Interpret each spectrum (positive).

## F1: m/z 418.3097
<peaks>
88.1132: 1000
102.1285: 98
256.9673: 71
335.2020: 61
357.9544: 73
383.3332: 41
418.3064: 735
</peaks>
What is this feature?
Low-mass fragments fit 102.1285 C6H16N+, 88.1132 C5H14N+. Tentative formulas, best first: C29H40NO+ (score 0.17, explains 32%). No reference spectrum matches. tR 1060 s.

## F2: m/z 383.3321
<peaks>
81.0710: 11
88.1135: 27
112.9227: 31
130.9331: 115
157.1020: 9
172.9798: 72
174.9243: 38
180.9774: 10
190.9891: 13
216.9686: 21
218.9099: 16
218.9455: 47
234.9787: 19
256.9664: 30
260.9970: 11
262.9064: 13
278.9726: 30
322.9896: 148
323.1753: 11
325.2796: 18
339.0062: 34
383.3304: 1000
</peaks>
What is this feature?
Low-mass fragments fit 157.1020 C12H13+, 81.0710 C6H9+. Formula: undetermined. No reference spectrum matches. tR 1167 s.

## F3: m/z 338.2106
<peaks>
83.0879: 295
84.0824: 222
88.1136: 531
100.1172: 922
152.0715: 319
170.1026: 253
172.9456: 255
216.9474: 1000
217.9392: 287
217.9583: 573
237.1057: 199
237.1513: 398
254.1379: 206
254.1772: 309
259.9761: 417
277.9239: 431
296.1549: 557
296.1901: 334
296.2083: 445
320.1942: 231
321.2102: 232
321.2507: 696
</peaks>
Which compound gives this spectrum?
Low-mass fragments fit 152.0715 C8H10NO2+. Formula: undetermined. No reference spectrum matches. tR 1077 s.

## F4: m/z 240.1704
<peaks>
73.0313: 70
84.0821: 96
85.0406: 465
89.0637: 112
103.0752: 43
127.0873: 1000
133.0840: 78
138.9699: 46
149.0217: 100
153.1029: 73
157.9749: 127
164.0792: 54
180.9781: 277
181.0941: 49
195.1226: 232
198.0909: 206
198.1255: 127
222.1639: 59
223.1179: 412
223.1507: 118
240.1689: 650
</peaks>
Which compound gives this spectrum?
Losses from the precursor: C3H6 to 198.1255. Low-mass fragments fit 153.1029 C8H13N2O+, 127.0873 C6H11N2O+, 85.0406 C3H5N2O+. Formula: undetermined. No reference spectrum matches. tR 1194 s.

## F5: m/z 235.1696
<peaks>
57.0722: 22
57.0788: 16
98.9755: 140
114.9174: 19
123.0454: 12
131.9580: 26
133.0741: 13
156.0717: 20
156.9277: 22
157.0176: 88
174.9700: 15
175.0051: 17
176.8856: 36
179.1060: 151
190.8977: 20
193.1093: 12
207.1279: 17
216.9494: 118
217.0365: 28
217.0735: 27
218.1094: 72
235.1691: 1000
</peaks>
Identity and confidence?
[M+H]+ of C15H22O2; best candidate, uncertain: 3,5-Ditert-butyl-4-hydroxybenzaldehyde, CC(C)(C)c1cc(C=O)cc(C(C)(C)C)c1O. tR 1085 s.

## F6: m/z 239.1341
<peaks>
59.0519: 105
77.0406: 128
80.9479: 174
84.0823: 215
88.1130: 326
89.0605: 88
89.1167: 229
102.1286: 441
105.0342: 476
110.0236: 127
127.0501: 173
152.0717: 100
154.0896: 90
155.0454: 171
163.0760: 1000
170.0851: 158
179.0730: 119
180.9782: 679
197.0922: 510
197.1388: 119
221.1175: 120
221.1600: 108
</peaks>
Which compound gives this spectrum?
Formula: undetermined. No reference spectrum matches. tR 1057 s.

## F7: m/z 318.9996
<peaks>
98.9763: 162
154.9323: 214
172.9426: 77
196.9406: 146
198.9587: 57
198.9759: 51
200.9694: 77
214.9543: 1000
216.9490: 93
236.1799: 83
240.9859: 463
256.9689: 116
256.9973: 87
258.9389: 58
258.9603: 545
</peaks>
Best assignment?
Likely inorganic or metal-containing ion. tR 1101 s.

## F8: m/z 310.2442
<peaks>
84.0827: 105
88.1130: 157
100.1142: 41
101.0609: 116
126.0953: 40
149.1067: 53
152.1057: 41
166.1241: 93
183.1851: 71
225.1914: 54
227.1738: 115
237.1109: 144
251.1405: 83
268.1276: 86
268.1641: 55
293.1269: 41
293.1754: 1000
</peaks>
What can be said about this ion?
Low-mass fragments fit 101.0609 C5H9O2+, 88.1130 C5H14N+. Formula: undetermined. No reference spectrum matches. tR 1186 s.

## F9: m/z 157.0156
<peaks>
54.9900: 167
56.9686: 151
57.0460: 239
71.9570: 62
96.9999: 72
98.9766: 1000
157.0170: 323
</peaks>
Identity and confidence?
Likely inorganic or metal-containing ion. tR 1097 s.

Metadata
Sample metadata: run type: pooled QC
Study: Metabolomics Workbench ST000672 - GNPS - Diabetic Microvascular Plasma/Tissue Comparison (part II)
